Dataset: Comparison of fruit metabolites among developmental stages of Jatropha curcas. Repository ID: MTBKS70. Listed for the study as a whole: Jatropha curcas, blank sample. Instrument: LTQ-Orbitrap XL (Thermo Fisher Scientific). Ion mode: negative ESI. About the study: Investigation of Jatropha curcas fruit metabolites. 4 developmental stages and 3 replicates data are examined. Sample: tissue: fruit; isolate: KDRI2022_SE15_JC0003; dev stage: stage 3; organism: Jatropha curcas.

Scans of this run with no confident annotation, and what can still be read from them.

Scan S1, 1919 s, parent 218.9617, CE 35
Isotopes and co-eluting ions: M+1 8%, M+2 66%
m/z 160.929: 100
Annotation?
Best ion formula, uncertain: C8H5Cl2O3-. This scan alone may not settle the call. Some main peaks are unassigned, so the spectrum may be mixed.

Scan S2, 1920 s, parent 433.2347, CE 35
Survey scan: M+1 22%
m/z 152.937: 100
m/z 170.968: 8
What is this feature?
Best ion formula, uncertain: C21H38O7P-. This scan alone may not settle the call. Some main peaks are unassigned, so the spectrum may be mixed.

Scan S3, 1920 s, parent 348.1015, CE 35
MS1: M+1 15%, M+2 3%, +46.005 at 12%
m/z 207.093: 100 = C14H11N2- (C2H7NO4S lost)
m/z 304.054: 84
Annotation?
[M-H]- of C16H19N3O4S; a weak lead is Ampicillin, CC1(C)SC2C(NC(=O)C(N)c3ccccc3)C(=O)N2C1C(=O)O or something close to it. This scan alone may not settle the call. Confidence 0.68.
Ranked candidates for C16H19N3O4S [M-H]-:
  Ampicillin, CC1(C)SC2C(NC(=O)C(N)c3ccccc3)C(=O)N2C1C(=O)O, p=68%
  Penicillin T, CC1(C)SC2C(NC(=O)Cc3ccc(N)cc3)C(=O)N2C1C(=O)O, p=3%
  something else, p=29%
